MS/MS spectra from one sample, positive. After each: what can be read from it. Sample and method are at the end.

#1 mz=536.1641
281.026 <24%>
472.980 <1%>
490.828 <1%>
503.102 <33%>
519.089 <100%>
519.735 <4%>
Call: Reads as siloxane background ion. This scan alone may not settle the call. Retention 2.5 min.

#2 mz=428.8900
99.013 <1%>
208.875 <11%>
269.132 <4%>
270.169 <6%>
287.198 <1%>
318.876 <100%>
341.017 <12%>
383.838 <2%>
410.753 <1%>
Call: [M+H]+ of C9H15Cl6O4P, probably Tris(1,3-dichloro-2-propyl) phosphate, O=P(OC(CCl)CCl)(OC(CCl)CCl)OC(CCl)CCl. Likely class: Organic phosphoric acids and derivatives. This scan alone may not settle the call. Retention 2.5 min.
Structure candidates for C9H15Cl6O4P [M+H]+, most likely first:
Tris(1,3-dichloro-2-propyl) phosphate, O=P(OC(CCl)CCl)(OC(CCl)CCl)OC(CCl)CCl, p=75%
none of these, p=25%

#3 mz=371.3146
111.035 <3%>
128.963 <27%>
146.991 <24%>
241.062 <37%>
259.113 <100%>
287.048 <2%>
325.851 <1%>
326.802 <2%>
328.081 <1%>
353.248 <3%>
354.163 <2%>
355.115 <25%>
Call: Ion formula probably C22H43O4+. This scan alone may not settle the call. Much of the strong signal is not assigned to this ion. Retention 2.5 min.

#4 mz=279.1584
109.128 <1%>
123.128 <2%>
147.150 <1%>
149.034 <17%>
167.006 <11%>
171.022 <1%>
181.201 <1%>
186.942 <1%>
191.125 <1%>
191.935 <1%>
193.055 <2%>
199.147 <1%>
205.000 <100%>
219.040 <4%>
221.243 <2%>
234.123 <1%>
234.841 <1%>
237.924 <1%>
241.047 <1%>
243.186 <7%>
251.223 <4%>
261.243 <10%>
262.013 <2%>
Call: Ion formula probably C16H23O4+. This scan alone may not settle the call. Much of the strong signal is not assigned to this ion. Retention 2.6 min.

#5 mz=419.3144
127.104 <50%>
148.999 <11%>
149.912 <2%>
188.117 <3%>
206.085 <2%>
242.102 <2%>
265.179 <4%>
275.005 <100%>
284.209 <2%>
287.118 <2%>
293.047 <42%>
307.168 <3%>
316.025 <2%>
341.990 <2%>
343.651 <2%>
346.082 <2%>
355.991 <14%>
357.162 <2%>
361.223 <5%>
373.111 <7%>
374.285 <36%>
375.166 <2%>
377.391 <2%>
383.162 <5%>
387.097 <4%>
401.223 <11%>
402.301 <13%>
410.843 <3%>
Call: Ion formula probably C26H43O4+. This scan alone may not settle the call. Much of the strong signal is not assigned to this ion. Retention 2.7 min.

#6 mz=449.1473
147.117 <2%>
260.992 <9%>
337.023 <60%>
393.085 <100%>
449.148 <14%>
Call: Ion formula probably C19H31O8P2+. This scan alone may not settle the call. Retention 2.8 min.
Assigned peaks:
260.992: C5H11O8P2+
337.023: C11H15O8P2+
393.085: C15H23O8P2+
449.148: C19H31O8P2+ (precursor)
Structure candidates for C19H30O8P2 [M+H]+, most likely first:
CC(C)(C)c1ccc(OP2(=O)OCC3(COP(=O)(O)OC3)CO2)c(C(C)(C)C)c1, p=32%
none of these, p=68%

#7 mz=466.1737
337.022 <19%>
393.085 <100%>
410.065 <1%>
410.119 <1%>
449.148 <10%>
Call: Ion formula probably C19H34NO8P2+. Another ion of the same compound would help confirm this. Retention 2.8 min.
Assigned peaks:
337.022: C11H15O8P2+
393.085: C15H23O8P2+
449.148: C19H31O8P2+

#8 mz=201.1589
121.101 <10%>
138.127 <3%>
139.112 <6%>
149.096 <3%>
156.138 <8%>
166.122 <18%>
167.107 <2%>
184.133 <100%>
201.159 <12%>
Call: Tentatively decanediamide, NC(=O)CCCCCCCCC(N)=O or a related isomer (C10H20N2O2, [M+H]+). Likely class: Fatty Acyls. Retention 2.9 min.
Assigned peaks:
121.101: C9H13+
139.112: C9H15O+
156.138: C9H18NO+
166.122: C10H16NO+
184.133: C10H18NO2+
201.159: C10H21N2O2+ (precursor)
Structure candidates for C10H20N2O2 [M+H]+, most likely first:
decanediamide, NC(=O)CCCCCCCCC(N)=O, p=38%
2-methylnonanediamide, CC(CCCCCCC(N)=O)C(N)=O, p=3%
none of these, p=59%

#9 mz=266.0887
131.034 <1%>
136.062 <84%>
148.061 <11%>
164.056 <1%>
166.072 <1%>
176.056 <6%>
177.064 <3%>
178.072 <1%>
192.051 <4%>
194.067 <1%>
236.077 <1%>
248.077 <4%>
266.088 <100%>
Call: [M+H]+ of C10H11N5O4; best candidate, uncertain: Adenosine dialdehyde, Nc1ncnc2c1ncn2C(C=O)OC(C=O)CO. Likely class: Imidazopyrimidines. Retention 3.2 min.
Assigned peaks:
136.062: C5H6N5+
148.061: C6H6N5+
176.056: C7H6N5O+
192.051: C7H6N5O2+
248.077: C10H10N5O3+
266.088: C10H12N5O4+ (precursor)
Structure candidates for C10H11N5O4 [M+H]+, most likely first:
Adenosine dialdehyde, Nc1ncnc2c1ncn2C(C=O)OC(C=O)CO, p=54%
5'-dehydroadenosine, Nc1ncnc2c1ncn2C1OC(C=O)C(O)C1O, p=10%
none of these, p=36%

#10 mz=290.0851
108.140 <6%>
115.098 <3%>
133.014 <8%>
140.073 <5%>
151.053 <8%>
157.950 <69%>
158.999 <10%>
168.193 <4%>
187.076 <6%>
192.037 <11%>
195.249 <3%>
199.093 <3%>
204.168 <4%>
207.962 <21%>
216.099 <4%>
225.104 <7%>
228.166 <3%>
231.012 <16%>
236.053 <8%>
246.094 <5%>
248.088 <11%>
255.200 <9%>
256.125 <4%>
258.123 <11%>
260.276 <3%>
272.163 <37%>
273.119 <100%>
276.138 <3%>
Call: Reads as inorganic or metal-containing ion. This scan alone may not settle the call. Retention 3.4 min.

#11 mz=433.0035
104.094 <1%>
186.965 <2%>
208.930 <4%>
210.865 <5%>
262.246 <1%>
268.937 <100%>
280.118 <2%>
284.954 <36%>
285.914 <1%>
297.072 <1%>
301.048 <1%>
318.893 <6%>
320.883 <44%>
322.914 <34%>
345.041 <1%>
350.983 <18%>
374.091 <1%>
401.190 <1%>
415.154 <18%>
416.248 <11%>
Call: Reads as inorganic or metal-containing ion. Retention 3.4 min.

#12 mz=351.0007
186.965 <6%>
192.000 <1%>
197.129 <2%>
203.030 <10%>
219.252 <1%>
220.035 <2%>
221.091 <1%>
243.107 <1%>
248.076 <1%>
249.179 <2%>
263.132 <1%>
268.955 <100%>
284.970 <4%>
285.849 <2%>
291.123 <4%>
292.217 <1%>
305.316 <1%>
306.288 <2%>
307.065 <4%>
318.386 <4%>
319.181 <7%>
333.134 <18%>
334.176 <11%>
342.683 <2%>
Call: Reads as salt cluster ion (C8H12O8Na5+). This scan alone may not settle the call. Retention 3.4 min.

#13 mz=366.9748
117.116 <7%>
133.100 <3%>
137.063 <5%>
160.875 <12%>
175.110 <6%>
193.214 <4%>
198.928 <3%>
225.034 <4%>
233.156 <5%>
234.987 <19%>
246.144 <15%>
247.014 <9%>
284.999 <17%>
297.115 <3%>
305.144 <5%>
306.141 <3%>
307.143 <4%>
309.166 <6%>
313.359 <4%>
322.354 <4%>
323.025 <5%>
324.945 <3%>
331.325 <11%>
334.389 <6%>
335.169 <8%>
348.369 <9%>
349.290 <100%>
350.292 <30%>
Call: Reads as salt cluster ion (C6H12O10PNa4+). This scan alone may not settle the call. Retention 3.5 min.

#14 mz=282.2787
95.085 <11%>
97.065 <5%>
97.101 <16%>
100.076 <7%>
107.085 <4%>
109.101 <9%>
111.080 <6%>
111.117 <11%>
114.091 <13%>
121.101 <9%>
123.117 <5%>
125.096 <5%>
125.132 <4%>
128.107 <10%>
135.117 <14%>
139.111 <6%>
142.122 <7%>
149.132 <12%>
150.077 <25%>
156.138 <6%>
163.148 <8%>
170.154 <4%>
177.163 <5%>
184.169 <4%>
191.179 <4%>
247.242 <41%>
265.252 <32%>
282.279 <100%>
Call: A weak lead: FA 18:1 amide, C18H35NO, [M+H]+. Retention 3.5 min.
Assigned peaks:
95.085: C7H11+
97.065: C6H9O+
97.101: C7H13+
100.076: C5H10NO+
107.085: C8H11+
109.101: C8H13+
111.080: C7H11O+
111.117: C8H15+
114.091: C6H12NO+
121.101: C9H13+
123.117: C9H15+
125.096: C8H13O+
125.132: C9H17+
128.107: C7H14NO+
135.117: C10H15+
139.111: C9H15O+
142.122: C8H16NO+
149.132: C11H17+
156.138: C9H18NO+
170.154: C10H20NO+
184.169: C11H22NO+
247.242: C18H31+
265.252: C18H33O+
282.279: C18H36NO+ (precursor)

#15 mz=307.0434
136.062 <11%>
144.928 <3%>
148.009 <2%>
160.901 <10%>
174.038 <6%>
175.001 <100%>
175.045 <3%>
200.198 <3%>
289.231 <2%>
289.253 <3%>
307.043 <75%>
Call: Ion formula probably C14H11O8+. This scan alone may not settle the call. Retention 3.5 min.

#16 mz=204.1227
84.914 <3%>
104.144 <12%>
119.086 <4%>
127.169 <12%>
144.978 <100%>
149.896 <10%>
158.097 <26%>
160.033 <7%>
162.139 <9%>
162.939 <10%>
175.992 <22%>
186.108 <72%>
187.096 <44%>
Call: Ion formula probably C9H18NO4+. This scan alone may not settle the call. Much of the strong signal is not assigned to this ion. Retention 3.6 min.

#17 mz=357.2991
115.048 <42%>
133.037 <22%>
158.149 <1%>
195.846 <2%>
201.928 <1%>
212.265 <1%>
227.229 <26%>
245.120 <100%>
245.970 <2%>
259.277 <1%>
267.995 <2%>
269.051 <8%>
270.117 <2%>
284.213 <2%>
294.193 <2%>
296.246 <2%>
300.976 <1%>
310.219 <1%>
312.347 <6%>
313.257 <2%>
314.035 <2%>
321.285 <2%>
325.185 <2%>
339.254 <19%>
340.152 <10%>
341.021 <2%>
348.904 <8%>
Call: Ion formula probably C21H41O4+. This scan alone may not settle the call. Much of the strong signal is not assigned to this ion. Retention 3.7 min.

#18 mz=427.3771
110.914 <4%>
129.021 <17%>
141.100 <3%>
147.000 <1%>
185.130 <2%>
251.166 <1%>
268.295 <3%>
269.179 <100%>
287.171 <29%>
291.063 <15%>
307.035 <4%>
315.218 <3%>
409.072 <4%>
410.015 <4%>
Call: Ion formula C26H51O4+; adduct and structure open. This scan alone may not settle the call. Much of the strong signal is not assigned to this ion. Retention 3.8 min.

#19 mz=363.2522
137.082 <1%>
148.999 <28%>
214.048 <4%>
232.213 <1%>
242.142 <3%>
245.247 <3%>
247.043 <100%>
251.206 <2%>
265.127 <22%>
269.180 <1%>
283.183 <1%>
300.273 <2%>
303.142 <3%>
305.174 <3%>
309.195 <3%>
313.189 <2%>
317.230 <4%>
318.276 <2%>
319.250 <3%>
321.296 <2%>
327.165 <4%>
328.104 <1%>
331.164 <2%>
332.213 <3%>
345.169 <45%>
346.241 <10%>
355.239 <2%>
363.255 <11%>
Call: Ion formula probably C22H35O4+. This scan alone may not settle the call. Much of the strong signal is not assigned to this ion. Retention 3.8 min.

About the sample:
Source: Mus musculus
Mass spectrometer: LTQ Orbitrap Velos
Preparation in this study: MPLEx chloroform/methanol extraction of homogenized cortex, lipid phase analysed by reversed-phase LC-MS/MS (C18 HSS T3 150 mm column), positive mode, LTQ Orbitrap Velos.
Treatment: West Nile virus E218A mutant
Strain: C57BL/6J
Material: brain cortex
Time: 4 days
Method: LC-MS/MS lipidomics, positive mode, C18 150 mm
Extract: MPLEx chloroform/methanol, lipid phase
Dataset: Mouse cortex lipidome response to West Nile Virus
Tags: omics, lipidomics, WNV
